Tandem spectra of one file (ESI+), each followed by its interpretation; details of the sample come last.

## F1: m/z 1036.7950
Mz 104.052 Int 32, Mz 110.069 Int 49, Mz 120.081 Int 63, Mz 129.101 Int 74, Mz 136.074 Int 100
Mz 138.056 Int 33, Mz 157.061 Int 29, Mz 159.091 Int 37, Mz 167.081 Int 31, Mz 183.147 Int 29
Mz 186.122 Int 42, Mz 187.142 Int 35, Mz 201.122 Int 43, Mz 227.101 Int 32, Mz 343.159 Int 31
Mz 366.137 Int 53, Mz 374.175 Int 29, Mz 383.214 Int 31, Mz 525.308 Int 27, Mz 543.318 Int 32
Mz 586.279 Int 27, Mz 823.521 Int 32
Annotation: Tentative composition C52H116N3O12P2+. This ion alone may not settle the call. Estimated probability 0.64. RT 6.9 min.
Fragment ions: 110.069 = C5H8N3+; 136.074 = C8H10NO+; 183.147 = C10H19N2O+; 186.122 = C8H16N3O2+; 187.142 = C9H19N2O2+; 201.122 = C9H17N2O3+; 586.279 = C20H50N3O12P2+

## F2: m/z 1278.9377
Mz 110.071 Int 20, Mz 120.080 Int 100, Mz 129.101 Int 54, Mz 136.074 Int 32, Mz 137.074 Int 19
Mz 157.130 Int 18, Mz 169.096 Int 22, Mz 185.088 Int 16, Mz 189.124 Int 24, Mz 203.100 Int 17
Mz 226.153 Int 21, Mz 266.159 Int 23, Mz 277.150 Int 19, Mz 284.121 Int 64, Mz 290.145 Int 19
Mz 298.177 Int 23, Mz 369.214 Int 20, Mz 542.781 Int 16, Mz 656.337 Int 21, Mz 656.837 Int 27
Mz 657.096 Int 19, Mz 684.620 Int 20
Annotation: Not annotated. RT 6.9 min.

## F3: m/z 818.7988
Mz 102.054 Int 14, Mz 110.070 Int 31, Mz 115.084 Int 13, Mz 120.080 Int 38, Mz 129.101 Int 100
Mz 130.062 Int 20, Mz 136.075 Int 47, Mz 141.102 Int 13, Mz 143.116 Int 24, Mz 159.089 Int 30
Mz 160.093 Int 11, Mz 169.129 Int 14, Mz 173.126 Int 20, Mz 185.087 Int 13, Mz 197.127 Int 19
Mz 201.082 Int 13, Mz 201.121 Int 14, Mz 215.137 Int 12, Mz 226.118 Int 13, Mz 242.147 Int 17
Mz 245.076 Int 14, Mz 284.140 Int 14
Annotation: Low-mass fragments fit 115.084 C5H11N2O+, 102.054 C4H8NO2+. RT 6.9 min.

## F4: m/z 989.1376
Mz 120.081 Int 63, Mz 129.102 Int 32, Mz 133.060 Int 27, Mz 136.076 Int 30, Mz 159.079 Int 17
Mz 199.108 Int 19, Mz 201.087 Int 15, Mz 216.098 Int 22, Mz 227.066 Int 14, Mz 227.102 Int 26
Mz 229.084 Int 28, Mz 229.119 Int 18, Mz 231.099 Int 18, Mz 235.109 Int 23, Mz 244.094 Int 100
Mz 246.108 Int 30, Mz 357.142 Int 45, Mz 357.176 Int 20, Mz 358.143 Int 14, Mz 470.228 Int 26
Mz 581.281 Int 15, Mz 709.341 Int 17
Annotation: Unassigned. RT 6.9 min.

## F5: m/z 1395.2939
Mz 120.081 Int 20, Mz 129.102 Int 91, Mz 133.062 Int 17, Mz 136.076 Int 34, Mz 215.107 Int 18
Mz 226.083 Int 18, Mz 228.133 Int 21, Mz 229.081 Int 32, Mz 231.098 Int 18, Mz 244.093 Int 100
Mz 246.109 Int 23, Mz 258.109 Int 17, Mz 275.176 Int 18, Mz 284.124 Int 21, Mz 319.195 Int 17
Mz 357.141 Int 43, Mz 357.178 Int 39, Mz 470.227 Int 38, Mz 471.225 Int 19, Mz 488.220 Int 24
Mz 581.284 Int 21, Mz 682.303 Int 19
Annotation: No annotation. RT 6.9 min.

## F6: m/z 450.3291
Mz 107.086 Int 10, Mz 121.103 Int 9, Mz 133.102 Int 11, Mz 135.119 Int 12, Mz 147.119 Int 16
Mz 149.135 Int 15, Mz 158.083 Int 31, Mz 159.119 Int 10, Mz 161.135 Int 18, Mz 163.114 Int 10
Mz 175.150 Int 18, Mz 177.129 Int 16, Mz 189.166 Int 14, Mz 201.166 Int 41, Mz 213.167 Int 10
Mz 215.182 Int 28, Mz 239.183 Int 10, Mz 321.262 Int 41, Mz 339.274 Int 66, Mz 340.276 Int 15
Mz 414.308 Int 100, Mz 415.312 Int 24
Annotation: Mass differences fit 2 H2O to 414.308. Low-mass fragments fit 107.086 C8H11+. RT 7.0 min.

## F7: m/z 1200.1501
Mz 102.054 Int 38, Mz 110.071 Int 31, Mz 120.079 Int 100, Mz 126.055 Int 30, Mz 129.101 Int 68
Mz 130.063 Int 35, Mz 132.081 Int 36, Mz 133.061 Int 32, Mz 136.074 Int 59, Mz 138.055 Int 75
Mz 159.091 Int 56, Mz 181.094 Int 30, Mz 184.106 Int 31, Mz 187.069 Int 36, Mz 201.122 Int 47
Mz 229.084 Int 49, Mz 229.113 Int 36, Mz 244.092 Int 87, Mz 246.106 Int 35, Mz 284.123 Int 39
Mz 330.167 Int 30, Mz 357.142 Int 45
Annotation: Low-mass fragments fit 132.081 C9H10N+, 102.054 C4H8NO2+. RT 7.1 min.

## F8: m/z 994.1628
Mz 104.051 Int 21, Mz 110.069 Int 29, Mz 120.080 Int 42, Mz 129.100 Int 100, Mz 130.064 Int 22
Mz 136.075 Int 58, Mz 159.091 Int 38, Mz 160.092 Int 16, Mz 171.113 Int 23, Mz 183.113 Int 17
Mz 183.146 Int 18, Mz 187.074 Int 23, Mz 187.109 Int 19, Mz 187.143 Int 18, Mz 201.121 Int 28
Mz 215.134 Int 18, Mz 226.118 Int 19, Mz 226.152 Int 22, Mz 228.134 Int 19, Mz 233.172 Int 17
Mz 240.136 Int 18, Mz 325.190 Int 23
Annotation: No confident match or formula. RT 7.1 min.

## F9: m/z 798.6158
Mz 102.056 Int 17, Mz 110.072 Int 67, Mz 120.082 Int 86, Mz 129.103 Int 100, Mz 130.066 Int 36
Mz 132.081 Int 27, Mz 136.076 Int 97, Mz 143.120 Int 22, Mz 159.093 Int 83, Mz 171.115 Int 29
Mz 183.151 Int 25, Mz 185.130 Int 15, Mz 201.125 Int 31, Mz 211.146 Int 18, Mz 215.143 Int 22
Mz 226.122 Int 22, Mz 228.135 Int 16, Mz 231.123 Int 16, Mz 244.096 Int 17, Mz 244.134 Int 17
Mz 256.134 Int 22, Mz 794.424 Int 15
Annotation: Low-mass fragments fit 102.056 C4H8NO2+. RT 7.2 min.

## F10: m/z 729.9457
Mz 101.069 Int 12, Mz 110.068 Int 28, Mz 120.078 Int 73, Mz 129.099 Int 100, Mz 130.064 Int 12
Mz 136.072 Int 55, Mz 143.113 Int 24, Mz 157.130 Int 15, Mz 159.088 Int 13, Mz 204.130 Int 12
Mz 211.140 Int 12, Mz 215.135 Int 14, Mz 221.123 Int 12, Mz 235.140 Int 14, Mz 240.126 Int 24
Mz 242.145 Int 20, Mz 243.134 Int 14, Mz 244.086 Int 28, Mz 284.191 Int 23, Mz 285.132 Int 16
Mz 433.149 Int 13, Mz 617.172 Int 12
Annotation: Low-mass fragments fit 101.069 C4H9N2O+. RT 7.2 min.

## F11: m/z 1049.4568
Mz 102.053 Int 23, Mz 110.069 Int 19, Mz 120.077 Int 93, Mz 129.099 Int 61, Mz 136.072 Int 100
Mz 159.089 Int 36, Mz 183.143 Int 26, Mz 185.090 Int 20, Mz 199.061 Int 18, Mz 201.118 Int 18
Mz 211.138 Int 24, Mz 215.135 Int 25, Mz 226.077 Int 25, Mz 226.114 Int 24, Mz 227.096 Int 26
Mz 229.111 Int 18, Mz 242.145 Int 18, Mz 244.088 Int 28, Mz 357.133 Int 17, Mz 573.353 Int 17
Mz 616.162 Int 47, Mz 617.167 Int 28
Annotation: Low-mass fragments fit 102.053 C4H8NO2+. RT 7.2 min.

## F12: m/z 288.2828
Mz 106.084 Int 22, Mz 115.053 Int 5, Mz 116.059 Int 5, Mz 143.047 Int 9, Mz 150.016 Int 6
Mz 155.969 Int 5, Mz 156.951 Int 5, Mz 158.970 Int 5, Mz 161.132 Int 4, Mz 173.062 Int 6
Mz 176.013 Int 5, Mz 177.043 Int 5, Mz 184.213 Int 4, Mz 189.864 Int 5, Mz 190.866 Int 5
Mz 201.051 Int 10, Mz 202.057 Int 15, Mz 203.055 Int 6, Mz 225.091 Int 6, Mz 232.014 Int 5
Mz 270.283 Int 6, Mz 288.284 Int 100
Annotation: Unknown. RT 7.2 min.

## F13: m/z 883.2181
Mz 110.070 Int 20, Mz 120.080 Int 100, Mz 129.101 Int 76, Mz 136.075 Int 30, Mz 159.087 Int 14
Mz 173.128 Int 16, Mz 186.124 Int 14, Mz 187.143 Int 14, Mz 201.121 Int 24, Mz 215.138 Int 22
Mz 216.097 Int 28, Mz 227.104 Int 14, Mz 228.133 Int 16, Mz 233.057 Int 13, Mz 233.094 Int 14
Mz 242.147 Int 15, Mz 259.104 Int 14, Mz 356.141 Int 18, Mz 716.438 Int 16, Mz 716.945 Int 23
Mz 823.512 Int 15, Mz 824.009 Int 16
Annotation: Unknown. RT 7.5 min.

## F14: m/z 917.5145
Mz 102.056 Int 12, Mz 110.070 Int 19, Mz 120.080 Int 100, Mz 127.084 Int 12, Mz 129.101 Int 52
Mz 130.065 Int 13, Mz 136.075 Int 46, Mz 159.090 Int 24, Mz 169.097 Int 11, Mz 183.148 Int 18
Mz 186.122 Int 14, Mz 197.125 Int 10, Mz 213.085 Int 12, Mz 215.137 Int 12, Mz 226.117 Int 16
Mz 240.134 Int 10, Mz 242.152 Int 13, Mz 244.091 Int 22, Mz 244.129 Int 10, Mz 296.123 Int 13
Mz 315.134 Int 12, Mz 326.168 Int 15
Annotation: Low-mass fragments fit 130.065 C9H8N+. RT 7.6 min.

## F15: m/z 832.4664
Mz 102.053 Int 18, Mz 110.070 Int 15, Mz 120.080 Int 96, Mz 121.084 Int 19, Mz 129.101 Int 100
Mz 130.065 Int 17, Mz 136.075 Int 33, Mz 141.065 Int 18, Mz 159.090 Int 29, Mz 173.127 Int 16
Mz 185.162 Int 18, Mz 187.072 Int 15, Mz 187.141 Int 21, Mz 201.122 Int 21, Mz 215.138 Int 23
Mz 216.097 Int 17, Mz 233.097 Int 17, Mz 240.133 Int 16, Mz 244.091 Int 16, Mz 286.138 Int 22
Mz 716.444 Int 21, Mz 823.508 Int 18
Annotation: Low-mass fragments fit 130.065 C9H8N+, 102.053 C4H8NO2+. RT 7.6 min.

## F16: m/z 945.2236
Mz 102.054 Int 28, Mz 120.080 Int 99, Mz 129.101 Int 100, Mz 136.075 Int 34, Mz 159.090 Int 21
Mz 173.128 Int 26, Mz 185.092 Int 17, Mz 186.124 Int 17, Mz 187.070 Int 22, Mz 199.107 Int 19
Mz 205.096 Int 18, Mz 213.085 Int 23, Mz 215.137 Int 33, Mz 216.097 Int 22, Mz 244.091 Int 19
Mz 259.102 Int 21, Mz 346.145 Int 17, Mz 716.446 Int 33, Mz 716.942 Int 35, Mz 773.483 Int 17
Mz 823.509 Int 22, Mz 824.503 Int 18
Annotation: Low-mass fragments fit 102.054 C4H8NO2+. RT 7.9 min.

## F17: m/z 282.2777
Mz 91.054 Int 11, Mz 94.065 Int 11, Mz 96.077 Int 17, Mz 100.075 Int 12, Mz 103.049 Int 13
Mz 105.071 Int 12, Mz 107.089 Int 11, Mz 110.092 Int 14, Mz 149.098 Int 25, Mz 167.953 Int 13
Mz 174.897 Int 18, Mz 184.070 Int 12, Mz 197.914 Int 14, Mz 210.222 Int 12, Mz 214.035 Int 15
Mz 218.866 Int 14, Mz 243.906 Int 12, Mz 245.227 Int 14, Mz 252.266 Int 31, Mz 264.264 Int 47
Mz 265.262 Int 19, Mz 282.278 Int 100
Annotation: Tentative composition C18H36NO+. Much of the strong signal is not assigned to this ion. RT 8.1 min.

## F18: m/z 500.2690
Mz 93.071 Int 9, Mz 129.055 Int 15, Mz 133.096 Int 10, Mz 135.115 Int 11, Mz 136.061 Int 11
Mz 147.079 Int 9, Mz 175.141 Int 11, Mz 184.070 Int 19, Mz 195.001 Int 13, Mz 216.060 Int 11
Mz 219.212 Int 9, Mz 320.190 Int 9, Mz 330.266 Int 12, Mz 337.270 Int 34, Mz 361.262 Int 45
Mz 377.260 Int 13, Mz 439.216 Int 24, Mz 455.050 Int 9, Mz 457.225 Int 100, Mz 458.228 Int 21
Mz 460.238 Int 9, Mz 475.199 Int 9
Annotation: A weak lead: LPE 18:2, C23H44NO7P, [M+Na]+. A better scan would help confirm this. Estimated probability 0.55. RT 8.5 min.
Fragment ions: 93.071 = C7H9+; 129.055 = C6H9O3+; 136.061 = C4H10NO4+; 147.079 = C10H11O+; 195.001 = C3H9NaO6P+; 219.212 = C16H27+; 377.260 = C21H38NaO4+; 439.216 = C21H37NaO6P+ (C2H7NO lost); 457.225 = C21H39NaO7P+ (C2H5N lost); 460.238 = C20H40NNaO7P+ (C3H4 lost)

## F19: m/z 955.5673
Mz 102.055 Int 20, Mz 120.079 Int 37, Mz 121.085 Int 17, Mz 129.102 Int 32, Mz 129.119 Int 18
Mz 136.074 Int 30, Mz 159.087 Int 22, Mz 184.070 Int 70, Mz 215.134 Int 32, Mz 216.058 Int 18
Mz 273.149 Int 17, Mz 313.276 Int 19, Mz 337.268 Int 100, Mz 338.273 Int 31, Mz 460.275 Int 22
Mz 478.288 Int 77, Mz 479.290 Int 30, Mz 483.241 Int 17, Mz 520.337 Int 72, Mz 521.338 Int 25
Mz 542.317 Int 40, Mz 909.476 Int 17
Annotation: A weak lead: LPE 18:2, C23H44NO7P, [2M+H]+. This ion alone may not settle the call. Estimated probability 0.65. RT 8.5 min.
Fragment ions: 102.055 = C4H8NO2+; 136.074 = C8H10NO+; 337.268 = C16H37N2O5+

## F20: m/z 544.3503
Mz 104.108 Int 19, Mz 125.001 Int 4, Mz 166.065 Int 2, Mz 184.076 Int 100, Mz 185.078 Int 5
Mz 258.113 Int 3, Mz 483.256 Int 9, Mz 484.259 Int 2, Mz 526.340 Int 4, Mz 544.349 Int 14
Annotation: Candidate ion formulas, none certain: C28H50NO9+ (score 0.35, explains 65%). RT 8.5 min.

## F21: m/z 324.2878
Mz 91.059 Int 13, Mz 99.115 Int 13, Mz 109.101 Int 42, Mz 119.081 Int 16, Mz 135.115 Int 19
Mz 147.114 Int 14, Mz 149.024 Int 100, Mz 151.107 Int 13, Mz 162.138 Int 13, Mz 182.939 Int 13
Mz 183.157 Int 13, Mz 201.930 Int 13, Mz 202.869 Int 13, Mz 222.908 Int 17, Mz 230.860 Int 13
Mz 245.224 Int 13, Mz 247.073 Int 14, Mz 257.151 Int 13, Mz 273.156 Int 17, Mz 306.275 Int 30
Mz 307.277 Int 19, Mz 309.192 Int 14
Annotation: Tentative composition C20H38NO2+. Much of the strong signal is not assigned to this ion. RT 9.6 min.

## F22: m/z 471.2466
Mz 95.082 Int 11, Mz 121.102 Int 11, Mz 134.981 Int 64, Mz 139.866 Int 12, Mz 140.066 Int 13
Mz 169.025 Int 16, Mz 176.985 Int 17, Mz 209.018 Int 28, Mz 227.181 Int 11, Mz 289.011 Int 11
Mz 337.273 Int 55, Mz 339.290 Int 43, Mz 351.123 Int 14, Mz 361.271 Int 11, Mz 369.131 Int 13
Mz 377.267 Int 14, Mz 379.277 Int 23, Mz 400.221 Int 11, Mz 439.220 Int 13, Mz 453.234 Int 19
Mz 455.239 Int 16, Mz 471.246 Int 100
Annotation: Ion C22H41NaO7P+, likely [M+Na]+ of C22H41O7P; structure open. This ion alone may not settle the call. Estimated probability 0.82. RT 9.8 min.
Fragment ions: 134.981 = CH5NaO4P+; 339.290 = C21H39O3+; 361.271 = C21H38NaO3+; 377.267 = C21H38NaO4+ (CH3O3P lost); 379.277 = C21H40NaO4+ (CHO3P lost); 439.220 = C21H37NaO6P+ (CH4O lost); 453.234 = C22H39NaO6P+ (H2O lost); 471.246 = precursor

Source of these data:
Organism: Homo sapiens
Mass spectrometer: maXis
Sample: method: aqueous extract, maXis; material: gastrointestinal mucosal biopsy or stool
Data set: Human dataset
